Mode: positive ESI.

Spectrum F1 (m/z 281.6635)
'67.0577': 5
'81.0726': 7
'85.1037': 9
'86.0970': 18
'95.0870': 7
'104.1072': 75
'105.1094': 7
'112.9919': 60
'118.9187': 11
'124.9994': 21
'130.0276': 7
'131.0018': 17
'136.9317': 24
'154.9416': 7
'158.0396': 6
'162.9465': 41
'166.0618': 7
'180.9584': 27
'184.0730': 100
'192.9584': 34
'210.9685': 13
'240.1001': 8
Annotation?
Not annotated. Eluted at 7.1 min.

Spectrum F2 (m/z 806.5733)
'86.0966': 4
'146.9820': 11
'184.0733': 100
'185.0775': 7
'619.4684': 9
'620.4717': 8
'621.4761': 3
'624.5715': 2
'625.5164': 11 <C34H74O7P+>
'626.5201': 3
'626.5792': 2
'743.4604': 8
'744.4659': 7
'745.4622': 2
'748.5576': 3
'749.5073': 9
'750.5103': 5 <C42H73NO8P+ (loss of C4H8)>
'750.5701': 4
'802.5339': 9
'803.5364': 6
'804.5451': 4
'806.5671': 13 <C46H81NO8P+ (precursor)>
What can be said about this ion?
C46H81NO8P+; most likely C46H80NO8P as [M+H]+. No structure assigned. Likely class: Glycerophospholipids. A better scan would help confirm this. Estimated probability 0.88. Eluted at 8.5 min.

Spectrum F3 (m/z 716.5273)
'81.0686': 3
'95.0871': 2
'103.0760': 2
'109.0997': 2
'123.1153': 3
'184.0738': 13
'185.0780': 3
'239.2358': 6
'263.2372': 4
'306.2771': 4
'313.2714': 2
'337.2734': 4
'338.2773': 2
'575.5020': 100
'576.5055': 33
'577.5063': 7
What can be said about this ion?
The ion is C39H75NO8P+. Eluted at 8.7 min.

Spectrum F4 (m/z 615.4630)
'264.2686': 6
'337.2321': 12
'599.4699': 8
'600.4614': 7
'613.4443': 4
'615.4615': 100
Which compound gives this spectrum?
Ion formula probably C36H64NaO6+. A better scan would help confirm this. Eluted at 8.7 min.

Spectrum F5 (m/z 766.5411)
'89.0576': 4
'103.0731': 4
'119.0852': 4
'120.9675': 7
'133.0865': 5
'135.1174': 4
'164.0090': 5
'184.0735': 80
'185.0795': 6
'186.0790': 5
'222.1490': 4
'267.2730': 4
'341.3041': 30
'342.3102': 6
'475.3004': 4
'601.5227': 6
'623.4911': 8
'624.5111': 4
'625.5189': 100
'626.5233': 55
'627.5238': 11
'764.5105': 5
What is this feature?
The ion is C43H77NO8P+. Eluted at 8.8 min.

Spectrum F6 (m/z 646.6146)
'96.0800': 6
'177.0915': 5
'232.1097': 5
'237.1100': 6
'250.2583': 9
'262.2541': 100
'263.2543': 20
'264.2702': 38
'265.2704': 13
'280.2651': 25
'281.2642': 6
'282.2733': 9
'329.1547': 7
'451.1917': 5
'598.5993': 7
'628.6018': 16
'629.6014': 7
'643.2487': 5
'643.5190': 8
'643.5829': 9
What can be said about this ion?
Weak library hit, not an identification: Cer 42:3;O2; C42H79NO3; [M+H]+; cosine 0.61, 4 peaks. Tentative formulas, best first: C42H80NO3+, score 0.95. The first would be C42H79NO3 as [M+H]+. Under C42H80NO3+: peaks explained: 628.6018 C42H78NO2+, 280.2651 C18H34NO+, 264.2702 C18H34N+, 262.2541 C18H32N+, 177.0915 C11H13O2+, 96.0800 C6H10N+. Losses from the precursor: H2O to 628.6018. Eluted at 10.0 min.

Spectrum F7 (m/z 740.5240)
'120.9680': 13 <C2H2O4P+>
'123.1163': 7 <C9H15+>
'145.9964': 5
'146.9808': 5
'164.0070': 48
'184.0696': 13
'226.9498': 7
'265.2549': 5
'337.2724': 6
'433.2296': 6
'560.4962': 6
'577.5190': 10 <C37H69O4+>
'578.5244': 9
'599.4938': 35 <C38H65NO4+•>
'600.5014': 10 <C38H66NO4+>
'603.4708': 6
'603.5275': 100
'604.5314': 35
'684.5082': 5
'697.4800': 19 <C39H70O8P+ (loss of C2H5N)>
'698.4703': 7
'699.4669': 5
Identity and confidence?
Ion formula probably C41H75NO8P+. A better scan would help confirm this. Estimated probability 0.75. Eluted at 12.1 min.

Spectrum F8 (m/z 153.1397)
'96.0804': 28 <C6H10N+ (loss of C3H7N)>
'98.0843': 30
'108.0756': 7
'111.0911': 21 <C6H11N2+ (loss of C3H6)>
'112.1028': 5
'123.0976': 7
'125.1052': 9
'138.1069': 5
'153.1383': 100 <C9H17N2+ (precursor)>
Identity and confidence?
The ion is C9H17N2+. Likely class: Azepanes. A better scan would help confirm this. Estimated probability 0.96. Eluted at 12.2 min.

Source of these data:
Sample origin: Homo sapiens
Instrument: maXis
Preparation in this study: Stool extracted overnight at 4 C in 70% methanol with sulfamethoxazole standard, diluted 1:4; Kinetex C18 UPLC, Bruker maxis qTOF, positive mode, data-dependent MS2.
Clinical group: inflammatory bowel disease
Material: blood serum
Study: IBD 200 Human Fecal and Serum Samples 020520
